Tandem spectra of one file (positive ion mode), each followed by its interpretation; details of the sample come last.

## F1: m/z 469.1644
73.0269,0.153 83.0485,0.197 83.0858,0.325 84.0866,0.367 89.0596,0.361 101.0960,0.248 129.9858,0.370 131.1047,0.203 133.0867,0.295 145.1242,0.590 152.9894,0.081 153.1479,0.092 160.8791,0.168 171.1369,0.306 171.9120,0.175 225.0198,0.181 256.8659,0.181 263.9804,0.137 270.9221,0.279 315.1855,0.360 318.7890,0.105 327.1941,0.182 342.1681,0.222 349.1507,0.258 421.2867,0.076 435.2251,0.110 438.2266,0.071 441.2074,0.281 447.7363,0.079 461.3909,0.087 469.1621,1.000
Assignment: No confident match or formula. Retention time: 18.3 min.

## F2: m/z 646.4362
89.0603,0.138 [C4H9O2+ (*CCOCCO)] 109.0981,0.015 127.1105,0.019 131.0691,0.024 133.0851,0.127 [C6H13O3+ (*CCOCCOCCO)] 171.1380,1.000 [C10H19O2+ (*CCOC(=O)CCCCCCC)] 172.1407,0.153 177.1122,0.089 [C8H17O4+ (*CCOCCOCCOCCO)] 303.2166,0.050 [C16H31O5+ (*CCOCCOCCOCCOC(=O)CCCCCCC)] 309.1871,0.011 338.9489,0.019 353.2129,0.010 453.2045,0.012 624.8527,0.012 629.4081,0.121 [C30H61O13+ loss of NH3] 630.4161,0.020 646.4351,0.138 [C30H64NO13+ precursor]
Assignment: Likely CCCCCCCC(=O)OCCOCCOCCOCCOCCOCCOCCOCCOCCOCCOCCO (C30H60O13, [M+NH4]+). Class: Fatty Acyls. Retention time: 18.3 min.
Structure candidates for C30H60O13 [M+NH4]+, most likely first: CCCCCCCC(=O)OCCOCCOCCOCCOCCOCCOCCOCCOCCOCCOCCO 0.72; CCCCC(CC)C(=O)OCCOCCOCCOCCOCCOCCOCCOCCOCCOCCOCCO 0.07; not listed 0.21

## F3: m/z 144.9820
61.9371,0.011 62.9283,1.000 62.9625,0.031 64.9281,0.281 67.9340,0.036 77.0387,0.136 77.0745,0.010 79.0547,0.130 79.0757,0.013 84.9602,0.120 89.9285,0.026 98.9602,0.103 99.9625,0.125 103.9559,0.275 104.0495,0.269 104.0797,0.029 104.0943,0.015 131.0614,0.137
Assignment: Reads as inorganic or metal-containing ion. Retention time: 18.3 min.

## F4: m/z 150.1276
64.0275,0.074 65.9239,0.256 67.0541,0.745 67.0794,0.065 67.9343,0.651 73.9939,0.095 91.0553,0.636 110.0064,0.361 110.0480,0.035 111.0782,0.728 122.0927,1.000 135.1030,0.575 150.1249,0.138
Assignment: The ion is C10H16N+. Some main peaks are unassigned, so the spectrum may be mixed. Retention time: 18.2 min.

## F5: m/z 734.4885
87.0450,0.055 89.0589,0.108 [C4H9O2+ (*CCOCCO)] 101.0956,0.056 [C6H13O+] 133.0857,0.125 [C6H13O3+ (*CCOCCOCCO)] 147.0685,0.020 160.1061,0.028 171.1381,1.000 [C10H19O2+ (*CCOC(=O)CCCCCCC)] 171.1926,0.028 172.1397,0.025 177.1113,0.051 [C8H17O4+ (*CCOCCOCCOCCO)] 203.1038,0.041 215.1590,0.045 221.1366,0.044 221.9730,0.075 [CH4NO12+] 259.1909,0.038 267.1528,0.040 303.2121,0.034 336.9313,0.020 353.2097,0.019 404.8521,0.025 419.1589,0.025 441.4854,0.020 457.2586,0.055 486.2345,0.045 503.8018,0.042 530.7704,0.019 571.1454,0.022 580.9951,0.028 619.0842,0.038 668.6577,0.022 668.7446,0.036 697.8389,0.017 717.4608,0.169 [C34H69O15+ loss of NH3] 718.4591,0.051 [C33H68NO15+ loss of CH4] 720.8809,0.019 734.4882,0.632 [C34H72NO15+ precursor]
Assignment: Likely CCCCCCCC(=O)OCCOCCOCCOCCOCCOCCOCCOCCOCCOCCOCCOCCOCCO (C34H68O15, [M+NH4]+). Class: Fatty Acyls. Retention time: 18.5 min.
Structure candidates for C34H68O15 [M+NH4]+, most likely first: CCCCCCCC(=O)OCCOCCOCCOCCOCCOCCOCCOCCOCCOCCOCCOCCOCCO 0.70; CCCCC(CC)C(=O)OCCOCCOCCOCCOCCOCCOCCOCCOCCOCCOCCOCCOCCO 0.04; not listed 0.26

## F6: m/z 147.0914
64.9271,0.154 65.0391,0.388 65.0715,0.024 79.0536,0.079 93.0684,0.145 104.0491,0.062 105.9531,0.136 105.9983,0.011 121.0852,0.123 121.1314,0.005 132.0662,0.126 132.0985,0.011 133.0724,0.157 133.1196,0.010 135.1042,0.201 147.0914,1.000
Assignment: C9H11N2+; most likely C9H10N2 as [M+H]+. No structure assigned. Retention time: 18.2 min.

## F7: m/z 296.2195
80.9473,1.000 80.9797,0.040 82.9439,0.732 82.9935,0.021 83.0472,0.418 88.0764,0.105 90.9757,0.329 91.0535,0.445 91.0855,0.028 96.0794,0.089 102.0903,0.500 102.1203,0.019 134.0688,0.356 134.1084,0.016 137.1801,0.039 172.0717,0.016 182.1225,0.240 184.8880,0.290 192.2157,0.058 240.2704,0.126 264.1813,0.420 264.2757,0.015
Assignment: No confident match or formula. Retention time: 18.4 min.

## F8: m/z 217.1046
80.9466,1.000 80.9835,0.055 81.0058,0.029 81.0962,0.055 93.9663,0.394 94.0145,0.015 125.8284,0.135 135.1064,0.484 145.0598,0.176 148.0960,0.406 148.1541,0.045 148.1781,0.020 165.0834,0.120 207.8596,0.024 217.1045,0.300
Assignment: No annotation. Retention time: 18.6 min.

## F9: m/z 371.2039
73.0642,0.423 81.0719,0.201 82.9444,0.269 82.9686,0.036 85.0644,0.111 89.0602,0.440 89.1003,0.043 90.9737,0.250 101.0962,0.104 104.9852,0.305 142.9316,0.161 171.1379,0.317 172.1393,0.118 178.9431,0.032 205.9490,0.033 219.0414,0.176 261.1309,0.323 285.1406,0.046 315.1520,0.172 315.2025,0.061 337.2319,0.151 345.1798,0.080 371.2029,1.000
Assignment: Unknown. Retention time: 18.5 min.

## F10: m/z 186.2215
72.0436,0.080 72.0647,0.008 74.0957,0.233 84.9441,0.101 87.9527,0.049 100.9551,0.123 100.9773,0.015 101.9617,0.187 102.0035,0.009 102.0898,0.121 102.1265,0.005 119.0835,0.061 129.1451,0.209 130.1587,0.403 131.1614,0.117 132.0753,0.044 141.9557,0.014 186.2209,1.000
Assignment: The ion is C12H28N+. This scan alone may not settle the call. Retention time: 18.3 min.

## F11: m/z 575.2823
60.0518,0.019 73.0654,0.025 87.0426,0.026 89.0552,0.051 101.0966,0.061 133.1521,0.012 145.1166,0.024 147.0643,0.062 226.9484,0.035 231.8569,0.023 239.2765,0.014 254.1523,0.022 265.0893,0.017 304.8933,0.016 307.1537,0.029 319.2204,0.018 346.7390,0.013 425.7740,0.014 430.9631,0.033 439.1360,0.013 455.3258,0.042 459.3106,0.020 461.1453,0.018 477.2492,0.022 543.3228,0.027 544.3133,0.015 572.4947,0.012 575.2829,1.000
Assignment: Not annotated. Retention time: 18.5 min.

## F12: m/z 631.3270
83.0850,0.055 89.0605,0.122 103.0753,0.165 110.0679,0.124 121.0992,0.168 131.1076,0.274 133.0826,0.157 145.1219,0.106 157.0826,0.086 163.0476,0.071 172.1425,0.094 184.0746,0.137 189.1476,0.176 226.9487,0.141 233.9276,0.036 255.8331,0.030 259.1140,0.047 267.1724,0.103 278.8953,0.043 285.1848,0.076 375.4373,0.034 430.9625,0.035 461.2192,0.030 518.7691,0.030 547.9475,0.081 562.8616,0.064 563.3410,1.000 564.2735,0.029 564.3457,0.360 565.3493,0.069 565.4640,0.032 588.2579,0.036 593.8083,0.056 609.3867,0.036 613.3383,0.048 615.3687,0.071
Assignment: No confident match or formula. Retention time: 18.3 min.

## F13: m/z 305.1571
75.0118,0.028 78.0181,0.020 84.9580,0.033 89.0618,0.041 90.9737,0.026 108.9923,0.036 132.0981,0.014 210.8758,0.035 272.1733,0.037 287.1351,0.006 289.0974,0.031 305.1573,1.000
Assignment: Tentative composition C12H26NaO7+. Retention time: 18.6 min.

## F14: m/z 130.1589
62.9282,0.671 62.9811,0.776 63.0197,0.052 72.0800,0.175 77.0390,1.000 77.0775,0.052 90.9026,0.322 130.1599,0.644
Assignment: Tentative composition C8H20N+. Some main peaks are unassigned, so the spectrum may be mixed. Retention time: 18.6 min.

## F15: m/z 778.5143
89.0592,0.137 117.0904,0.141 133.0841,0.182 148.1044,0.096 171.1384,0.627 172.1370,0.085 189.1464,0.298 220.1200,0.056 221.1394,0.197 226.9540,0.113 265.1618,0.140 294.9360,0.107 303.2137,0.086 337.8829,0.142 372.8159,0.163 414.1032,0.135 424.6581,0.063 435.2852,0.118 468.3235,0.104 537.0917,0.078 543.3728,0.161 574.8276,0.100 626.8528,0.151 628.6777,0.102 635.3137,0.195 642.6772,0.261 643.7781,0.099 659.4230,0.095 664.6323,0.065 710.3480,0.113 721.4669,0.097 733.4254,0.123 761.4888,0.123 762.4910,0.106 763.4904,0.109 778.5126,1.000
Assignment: Neutral losses: NH3 to 761.4888. Retention time: 18.5 min.

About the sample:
Species: Homo sapiens
Acquired on: 6540 Q-TOF LC/MS
Preparation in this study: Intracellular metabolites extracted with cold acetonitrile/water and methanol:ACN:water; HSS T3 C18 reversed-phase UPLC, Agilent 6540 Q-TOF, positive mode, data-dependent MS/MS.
Time: 16 h
Treatment: IL-12/IL-18 cytokines
Material: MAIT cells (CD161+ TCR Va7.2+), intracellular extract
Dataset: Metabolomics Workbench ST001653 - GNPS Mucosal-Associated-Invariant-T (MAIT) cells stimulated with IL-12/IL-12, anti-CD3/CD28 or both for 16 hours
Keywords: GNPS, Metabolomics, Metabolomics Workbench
